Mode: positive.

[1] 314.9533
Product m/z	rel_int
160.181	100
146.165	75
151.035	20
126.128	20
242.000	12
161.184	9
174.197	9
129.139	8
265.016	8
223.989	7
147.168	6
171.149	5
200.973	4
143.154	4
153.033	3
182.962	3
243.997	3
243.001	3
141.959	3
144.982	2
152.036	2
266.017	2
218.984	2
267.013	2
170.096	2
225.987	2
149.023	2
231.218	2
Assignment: Formula: undetermined. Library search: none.

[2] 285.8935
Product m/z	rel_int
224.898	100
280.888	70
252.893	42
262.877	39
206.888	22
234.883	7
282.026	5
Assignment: Reads as inorganic or metal-containing ion. Energy setting: 30.

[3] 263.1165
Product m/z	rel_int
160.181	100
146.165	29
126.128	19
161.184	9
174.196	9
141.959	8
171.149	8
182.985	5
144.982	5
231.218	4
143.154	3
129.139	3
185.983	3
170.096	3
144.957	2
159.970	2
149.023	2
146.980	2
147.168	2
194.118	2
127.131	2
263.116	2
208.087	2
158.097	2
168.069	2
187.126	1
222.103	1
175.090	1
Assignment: By mass alone: 171.149 C9H19N2O+, 126.128 C8H16N+. Formula: undetermined. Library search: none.

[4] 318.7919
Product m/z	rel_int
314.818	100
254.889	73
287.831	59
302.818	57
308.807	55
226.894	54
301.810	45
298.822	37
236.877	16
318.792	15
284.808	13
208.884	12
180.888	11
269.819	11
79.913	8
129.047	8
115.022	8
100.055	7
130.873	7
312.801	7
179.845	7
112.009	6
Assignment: Reads as inorganic or metal-containing ion. Energy setting: 30.

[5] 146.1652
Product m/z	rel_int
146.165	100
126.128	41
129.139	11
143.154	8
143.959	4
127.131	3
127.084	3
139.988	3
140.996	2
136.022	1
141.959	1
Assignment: Best ion formula, uncertain: C7H20N3+.

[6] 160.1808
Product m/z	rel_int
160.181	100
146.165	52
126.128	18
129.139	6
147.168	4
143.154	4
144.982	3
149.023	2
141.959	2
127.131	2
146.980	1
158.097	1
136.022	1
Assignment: Ion C8H22N3+, likely [M+H]+ of C8H21N3; structure open.
Fragment ions: 129.139 C7H17N2+ (CH5N lost) | 143.154 C8H19N2+ (NH3 lost) | 146.165 C7H20N3+ (CH2 lost) | 160.181 precursor
Chance of each structure for C8H21N3 [M+H]+: Aminopropylcadaverine, NCCCCCNCCCN 0.25 | sym-homospermidine, NCCCCNCCCCN 0.11 | something else 0.64

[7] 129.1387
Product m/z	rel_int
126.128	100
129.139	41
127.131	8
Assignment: Composition C7H17N2+; not identified further. This scan alone may not settle the call. Some main peaks are unassigned, so the spectrum may be mixed.

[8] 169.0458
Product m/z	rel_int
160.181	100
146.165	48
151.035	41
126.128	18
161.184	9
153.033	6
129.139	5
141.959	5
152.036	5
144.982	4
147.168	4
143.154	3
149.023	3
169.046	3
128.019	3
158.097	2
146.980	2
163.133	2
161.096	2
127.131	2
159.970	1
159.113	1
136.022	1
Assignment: Precursor loses H2O to 151.035. Formula: undetermined. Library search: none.

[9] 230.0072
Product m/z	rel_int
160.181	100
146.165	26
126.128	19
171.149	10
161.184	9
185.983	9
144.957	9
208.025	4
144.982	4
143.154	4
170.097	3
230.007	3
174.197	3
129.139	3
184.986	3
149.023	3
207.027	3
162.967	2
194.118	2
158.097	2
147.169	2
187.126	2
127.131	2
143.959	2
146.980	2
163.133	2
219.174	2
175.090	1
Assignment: Formula: undetermined. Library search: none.

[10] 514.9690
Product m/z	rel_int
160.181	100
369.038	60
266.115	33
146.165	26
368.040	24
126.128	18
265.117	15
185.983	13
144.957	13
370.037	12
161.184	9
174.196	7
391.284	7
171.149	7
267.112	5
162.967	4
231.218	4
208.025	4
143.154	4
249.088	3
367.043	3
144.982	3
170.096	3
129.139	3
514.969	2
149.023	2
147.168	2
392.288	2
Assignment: By mass alone: 174.196 C9H24N3+, 171.149 C9H19N2O+, 160.181 C8H22N3+, 146.165 C7H20N3+, 126.128 C8H16N+. Formula: undetermined. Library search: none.

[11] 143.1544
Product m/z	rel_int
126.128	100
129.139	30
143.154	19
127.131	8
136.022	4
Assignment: Ion C8H19N2+, likely [M+H]+ of C8H18N2; structure open.
Fragment ions: 126.128 C8H16N+ (NH3 lost) | 129.139 C7H17N2+ (CH2 lost) | 143.154 precursor

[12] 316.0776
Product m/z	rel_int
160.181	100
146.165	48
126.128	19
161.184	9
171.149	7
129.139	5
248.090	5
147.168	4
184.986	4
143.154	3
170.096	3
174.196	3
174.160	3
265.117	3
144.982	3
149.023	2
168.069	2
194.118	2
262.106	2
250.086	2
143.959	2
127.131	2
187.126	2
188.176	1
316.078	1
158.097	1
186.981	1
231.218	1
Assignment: Formula: undetermined. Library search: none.

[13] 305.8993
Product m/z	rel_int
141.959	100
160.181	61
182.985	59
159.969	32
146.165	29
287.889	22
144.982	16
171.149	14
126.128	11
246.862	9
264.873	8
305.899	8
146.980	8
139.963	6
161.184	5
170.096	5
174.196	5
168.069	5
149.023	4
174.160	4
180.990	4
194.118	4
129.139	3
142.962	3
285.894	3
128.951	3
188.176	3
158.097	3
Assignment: Precursor loses H2O to 287.889. Formula: undetermined. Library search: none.

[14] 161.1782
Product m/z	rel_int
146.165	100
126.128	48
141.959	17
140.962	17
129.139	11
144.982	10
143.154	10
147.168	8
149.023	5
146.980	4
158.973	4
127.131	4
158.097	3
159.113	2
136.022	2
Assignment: Formula: undetermined. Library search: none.

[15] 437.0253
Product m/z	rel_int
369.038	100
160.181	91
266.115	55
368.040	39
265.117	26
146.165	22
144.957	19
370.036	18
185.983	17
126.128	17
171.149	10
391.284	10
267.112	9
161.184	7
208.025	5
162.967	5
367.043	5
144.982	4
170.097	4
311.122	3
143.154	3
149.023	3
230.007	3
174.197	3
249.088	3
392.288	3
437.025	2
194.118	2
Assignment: By mass alone: 171.149 C9H19N2O+, 160.181 C8H22N3+, 146.165 C7H20N3+, 126.128 C8H16N+. Formula: undetermined. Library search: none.
